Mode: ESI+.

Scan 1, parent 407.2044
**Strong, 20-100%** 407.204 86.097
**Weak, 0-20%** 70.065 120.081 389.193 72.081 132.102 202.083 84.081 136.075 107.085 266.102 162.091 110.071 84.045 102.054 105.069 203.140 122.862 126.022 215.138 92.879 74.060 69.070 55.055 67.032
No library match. Ranked ion formulas (unconfirmed): C18H27N6O5+, score 0.14. Fragments with one fitting formula: 132.102 C6H14NO2+, 120.081 C8H10N+, 110.071 C5H8N3+, 107.085 C8H11+, 105.069 C8H9+, 86.097 C5H12N+, 84.081 C5H10N+, 84.045 C4H6NO+, 74.060 C3H8NO+, 72.081 C4H10N+, 70.065 C4H8N+, 69.070 C5H9+, 55.055 C4H7+. Retention time: 196 s.

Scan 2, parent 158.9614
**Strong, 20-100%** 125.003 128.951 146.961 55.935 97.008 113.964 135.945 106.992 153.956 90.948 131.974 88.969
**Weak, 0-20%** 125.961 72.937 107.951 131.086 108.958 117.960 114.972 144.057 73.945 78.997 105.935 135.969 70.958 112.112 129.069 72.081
Likely inorganic or metal-containing ion. Retention time: 196 s.

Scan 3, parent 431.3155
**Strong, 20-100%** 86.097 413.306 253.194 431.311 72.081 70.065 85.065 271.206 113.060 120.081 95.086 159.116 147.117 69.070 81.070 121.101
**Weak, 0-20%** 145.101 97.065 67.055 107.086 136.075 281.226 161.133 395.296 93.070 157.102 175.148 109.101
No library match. No confident formula. Losses from the precursor: H2O to 413.306, 2 H2O to 395.296. Fragments with one fitting formula: 161.133 C12H17+, 159.116 C12H15+, 157.102 C12H13+, 147.117 C11H15+, 145.101 C11H13+, 121.101 C9H13+, 120.081 C8H10N+, 113.060 C6H9O2+, 109.101 C8H13+, 107.086 C8H11+, 97.065 C6H9O+, 95.086 C7H11+, 93.070 C7H9+, 86.097 C5H12N+, 85.065 C5H9O+, 81.070 C6H9+, 72.081 C4H10N+, 70.065 C4H8N+, 69.070 C5H9+, 67.055 C5H7+. Retention time: 193 s.

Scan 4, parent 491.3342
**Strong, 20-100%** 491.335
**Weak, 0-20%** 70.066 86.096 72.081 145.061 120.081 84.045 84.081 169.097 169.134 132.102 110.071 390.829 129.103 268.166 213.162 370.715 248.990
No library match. Ranked ion formulas (unconfirmed): C25H43N6O4+, score 0.12. Fragments with one fitting formula: 169.134 C9H17N2O+, 145.061 C5H9N2O3+, 132.102 C6H14NO2+, 129.103 C6H13N2O+, 120.081 C8H10N+, 110.071 C5H8N3+, 86.096 C5H12N+, 84.081 C5H10N+, 84.045 C4H6NO+, 72.081 C4H10N+, 70.066 C4H8N+. Retention time: 198 s.

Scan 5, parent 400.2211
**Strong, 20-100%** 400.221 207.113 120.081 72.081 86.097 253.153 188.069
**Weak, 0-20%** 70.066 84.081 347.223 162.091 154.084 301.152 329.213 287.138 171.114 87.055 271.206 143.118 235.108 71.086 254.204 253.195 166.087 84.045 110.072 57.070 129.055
Tentatively Ile-Val-Phe, CCC(C)C(N)C(=O)NC(C(=O)NC(Cc1ccccc1)C(=O)O)C(C)C or a related isomer (C20H31N3O4, [M+Na]+). Retention time: 187 s.
Peaks: 400.221 C20H31N3NaO4+ (precursor); 301.152 C15H22N2NaO3+ (loss of C5H9NO); 287.138 C14H20N2NaO3+ (loss of C6H11NO); 271.206 C19H27O+ (loss of CH4N3NaO3); 253.195 C19H25+ (loss of CH6N3NaO4); 253.153 C11H22N2NaO3+ (loss of C9H9NO); 235.108 C12H15N2O3+ (loss of C8H16NNaO); 207.113 C11H15N2O2+ (loss of C9H16NNaO2); 188.069 C9H11NNaO2+; 166.087 C9H12NO2+; 162.091 C10H12NO+; 154.084 C6H13NNaO2+; 143.118 C7H15N2O+; 129.055 C6H9O3+; 120.081 C8H10N+; 110.072 C5H8N3+; 87.055 C3H7N2O+; 86.097 C5H12N+; 84.081 C5H10N+; 84.045 C4H6NO+; 72.081 C4H10N+; 71.086 C5H11+; 70.066 C4H8N+; 57.070 C4H9+

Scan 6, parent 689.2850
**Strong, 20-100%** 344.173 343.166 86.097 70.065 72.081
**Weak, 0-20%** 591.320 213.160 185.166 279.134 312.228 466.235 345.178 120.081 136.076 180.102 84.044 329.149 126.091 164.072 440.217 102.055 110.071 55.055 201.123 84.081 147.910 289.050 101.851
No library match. No confident formula. Fragments with one fitting formula: 136.076 C8H10NO+, 120.081 C8H10N+, 86.097 C5H12N+, 72.081 C4H10N+, 70.065 C4H8N+. Retention time: 198 s.

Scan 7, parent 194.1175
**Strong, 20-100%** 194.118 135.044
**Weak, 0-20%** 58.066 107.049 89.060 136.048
Tentatively (4-carboxyphenyl)methyl-trimethylazanium, C[N+](C)(C)Cc1ccc(C(=O)O)cc1 (C11H16NO2, [M]+). Retention time: 190 s.
Possible structures for C11H16NO2 [M]+ (probability): (4-carboxyphenyl)methyl-trimethylazanium, C[N+](C)(C)Cc1ccc(C(=O)O)cc1: 58%; (3-carboxyphenyl)methyl-trimethylazanium, C[N+](C)(C)Cc1cccc(C(=O)O)c1: 6%; other: 36%
Peaks: 194.118 C11H16NO2+ (precursor); 135.044 C8H7O2+ (loss of C3H9N); 107.049 C7H7O+ (loss of C4H9NO); 58.066 C3H8N+ (loss of C8H8O2)

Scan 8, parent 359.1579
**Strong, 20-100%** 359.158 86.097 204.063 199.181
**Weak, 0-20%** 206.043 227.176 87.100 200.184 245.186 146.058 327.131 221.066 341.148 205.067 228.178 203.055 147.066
Ion C17H24N2NaO5+, likely [M+Na]+ of C17H24N2O5; structure open. Retention time: 187 s.
Peaks: 359.158 C17H24N2NaO5+ (precursor); 327.131 C16H20N2NaO4+ (loss of CH4O); 206.043 C8H9NNaO4+ (loss of C9H15NO); 204.063 C9H11NNaO3+ (loss of C8H13NO2); 146.058 C7H9NNaO+; 86.097 C5H12N+

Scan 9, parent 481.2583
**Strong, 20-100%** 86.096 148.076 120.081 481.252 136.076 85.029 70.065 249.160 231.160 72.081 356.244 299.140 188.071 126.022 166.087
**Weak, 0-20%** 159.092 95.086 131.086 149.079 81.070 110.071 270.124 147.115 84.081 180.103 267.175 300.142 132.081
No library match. No confident formula. Fragments with one fitting formula: 166.087 C9H12NO2+, 159.092 C10H11N2+, 136.076 C8H10NO+, 132.081 C9H10N+, 131.086 C10H11+, 120.081 C8H10N+, 110.071 C5H8N3+, 95.086 C7H11+, 86.096 C5H12N+, 85.029 C4H5O2+, 84.081 C5H10N+, 81.070 C6H9+, 72.081 C4H10N+, 70.065 C4H8N+. Retention time: 197 s.

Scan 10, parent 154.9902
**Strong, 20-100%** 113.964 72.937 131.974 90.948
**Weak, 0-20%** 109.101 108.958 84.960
Likely inorganic or metal-containing ion. Retention time: 189 s.

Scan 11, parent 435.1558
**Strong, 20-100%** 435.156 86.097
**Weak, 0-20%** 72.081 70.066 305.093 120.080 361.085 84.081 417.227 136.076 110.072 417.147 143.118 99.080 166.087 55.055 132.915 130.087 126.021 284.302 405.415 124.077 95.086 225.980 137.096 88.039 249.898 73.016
Ion C19H28N2NaO6S+, likely [M+Na]+ of C19H28N2O6S; structure open. This scan alone may not settle the call. Retention time: 193 s.
Possible structures for C19H28N2O6S [M+Na]+ (probability): CC(C)(CO)C(O)C(=O)NCCC(=O)NCCSC(=O)C(O)c1ccccc1 (in silico): 13%; CC(C)(CO)C(O)C(=O)NCCC(=O)NCCSC(=O)Cc1ccc(O)cc1 (in silico): 4%; other: 83%
Peaks: 435.156 C19H28N2NaO6S+ (precursor); 417.147 C19H26N2NaO5S+ (loss of H2O); 305.093 C13H18N2NaO3S+ (loss of C6H10O3); 166.087 C9H12NO2+; 143.118 C7H15N2O+; 137.096 C9H13O+; 136.076 C8H10NO+; 130.087 C6H12NO2+; 120.080 C8H10N+; 99.080 C6H11O+; 95.086 C7H11+; 88.039 C3H6NO2+; 86.097 C5H12N+; 84.081 C5H10N+; 72.081 C4H10N+; 70.066 C4H8N+; 55.055 C4H7+

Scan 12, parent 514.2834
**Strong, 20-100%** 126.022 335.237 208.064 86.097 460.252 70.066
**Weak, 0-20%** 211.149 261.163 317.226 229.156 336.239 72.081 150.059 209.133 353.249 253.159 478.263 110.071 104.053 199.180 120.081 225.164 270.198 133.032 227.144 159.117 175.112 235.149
Composition C26H44NO7S+; not identified further. This scan alone may not settle the call. Retention time: 187 s.
Peaks: 478.263 C26H40NO5S+ (loss of 2 H2O); 460.252 C26H38NO4S+ (loss of 3 H2O); 353.249 C24H33O2+ (loss of C2H11NO5S); 335.237 C24H31O+ (loss of C2H13NO6S); 317.226 C24H29+ (loss of C2H15NO7S); 261.163 C20H21+; 253.159 C18H21O+; 235.149 C18H19+; 227.144 C16H19O+; 225.164 C17H21+; 211.149 C16H19+; 209.133 C16H17+; 208.064 C7H14NO4S+; 175.112 C12H15O+; 159.117 C12H15+; 150.059 C5H12NO2S+; 133.032 C5H9O2S+; 126.022 C2H8NO3S+; 120.081 C8H10N+; 104.053 C4H10NS+; 86.097 C5H12N+; 72.081 C4H10N+; 70.066 C4H8N+

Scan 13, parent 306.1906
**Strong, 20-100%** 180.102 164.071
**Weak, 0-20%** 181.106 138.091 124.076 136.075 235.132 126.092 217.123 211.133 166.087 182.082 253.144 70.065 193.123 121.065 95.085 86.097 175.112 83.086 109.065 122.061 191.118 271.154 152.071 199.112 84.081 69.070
Composition C14H28NO6+; not identified further. This scan alone may not settle the call. Much of the strong signal is not assigned to this ion. Retention time: 194 s.

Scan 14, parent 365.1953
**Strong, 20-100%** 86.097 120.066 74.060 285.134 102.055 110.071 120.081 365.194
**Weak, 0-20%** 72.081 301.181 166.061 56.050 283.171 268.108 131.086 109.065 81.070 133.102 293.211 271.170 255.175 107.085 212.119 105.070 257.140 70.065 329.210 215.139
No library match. No confident formula. Losses from the precursor: CH2O2 + H2O to 301.181. Fragments with one fitting formula: 133.102 C10H13+, 131.086 C10H11+, 120.081 C8H10N+, 120.066 C4H10NO3+, 110.071 C5H8N3+, 109.065 C7H9O+, 107.085 C8H11+, 105.070 C8H9+, 102.055 C4H8NO2+, 86.097 C5H12N+, 81.070 C6H9+, 74.060 C3H8NO+, 72.081 C4H10N+, 70.065 C4H8N+, 56.050 C3H6N+. Retention time: 191 s.

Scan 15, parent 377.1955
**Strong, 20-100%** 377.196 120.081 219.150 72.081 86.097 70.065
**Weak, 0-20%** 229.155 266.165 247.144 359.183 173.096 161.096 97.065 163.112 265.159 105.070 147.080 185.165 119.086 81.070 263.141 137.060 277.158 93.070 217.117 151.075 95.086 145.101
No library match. No confident formula. Fragments with one fitting formula: 163.112 C11H15O+, 137.060 C8H9O2+, 120.081 C8H10N+, 119.086 C9H11+, 105.070 C8H9+, 97.065 C6H9O+, 86.097 C5H12N+, 81.070 C6H9+, 72.081 C4H10N+, 70.065 C4H8N+. Retention time: 192 s.

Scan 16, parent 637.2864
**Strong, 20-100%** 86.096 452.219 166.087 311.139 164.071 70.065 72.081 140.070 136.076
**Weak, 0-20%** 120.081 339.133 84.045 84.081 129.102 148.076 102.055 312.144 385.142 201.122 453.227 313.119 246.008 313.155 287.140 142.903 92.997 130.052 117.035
Ion C33H41N4O9+, likely [M+H]+ of C33H40N4O9; structure open. Likely class: Tetrapyrroles and derivatives. Retention time: 188 s.
Peaks: 453.227 C27H33O6+ (loss of C6H8N4O3); 452.219 C25H30N3O5+ (loss of C8H11NO4); 339.133 C19H19N2O4+; 313.155 C18H21N2O3+; 313.119 C17H17N2O4+; 311.139 C18H19N2O3+; 287.140 C16H19N2O3+; 166.087 C9H12NO2+; 164.071 C9H10NO2+; 148.076 C9H10NO+; 140.070 C7H10NO2+; 136.076 C8H10NO+; 129.102 C6H13N2O+; 120.081 C8H10N+; 117.035 C8H5O+; 102.055 C4H8NO2+; 86.096 C5H12N+; 84.081 C5H10N+; 84.045 C4H6NO+; 72.081 C4H10N+; 70.065 C4H8N+

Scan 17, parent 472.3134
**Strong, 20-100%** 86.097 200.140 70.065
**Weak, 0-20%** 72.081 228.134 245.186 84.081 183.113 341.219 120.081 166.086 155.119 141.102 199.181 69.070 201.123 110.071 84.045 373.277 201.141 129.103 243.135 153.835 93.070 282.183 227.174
Ion C22H42N5O6+, likely [M+H]+ of C22H41N5O6; structure open. Retention time: 196 s.
Peaks: 341.219 C16H29N4O4+ (loss of C6H13NO2); 245.186 C12H25N2O3+; 228.134 C10H18N3O3+; 200.140 C9H18N3O2+; 183.113 C9H15N2O2+; 166.086 C9H12NO2+; 120.081 C8H10N+; 86.097 C5H12N+; 84.081 C5H10N+; 72.081 C4H10N+; 70.065 C4H8N+

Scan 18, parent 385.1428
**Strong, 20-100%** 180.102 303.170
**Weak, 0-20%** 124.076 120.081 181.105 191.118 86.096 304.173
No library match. Ranked ion formulas (unconfirmed): C17H25N2O6S+, score 0.73. If right, neutral C17H24N2O6S, [M+H]+. If C17H25N2O6S+: fragments: 303.170 C17H23N2O3+, 180.102 C10H14NO2+, 124.076 C7H10NO+, 120.081 C8H10N+. Retention time: 189 s.

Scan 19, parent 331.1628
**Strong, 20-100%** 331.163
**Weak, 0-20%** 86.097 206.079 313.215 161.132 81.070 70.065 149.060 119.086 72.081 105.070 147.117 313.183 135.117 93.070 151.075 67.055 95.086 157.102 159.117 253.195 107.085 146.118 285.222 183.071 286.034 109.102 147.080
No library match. No confident formula. Fragments with one fitting formula: 161.132 C12H17+, 159.117 C12H15+, 157.102 C12H13+, 147.117 C11H15+, 146.118 C7H16NO2+, 135.117 C10H15+, 119.086 C9H11+, 109.102 C8H13+, 107.085 C8H11+, 105.070 C8H9+, 95.086 C7H11+, 93.070 C7H9+, 86.097 C5H12N+, 81.070 C6H9+, 72.081 C4H10N+, 70.065 C4H8N+, 67.055 C5H7+. Retention time: 195 s.
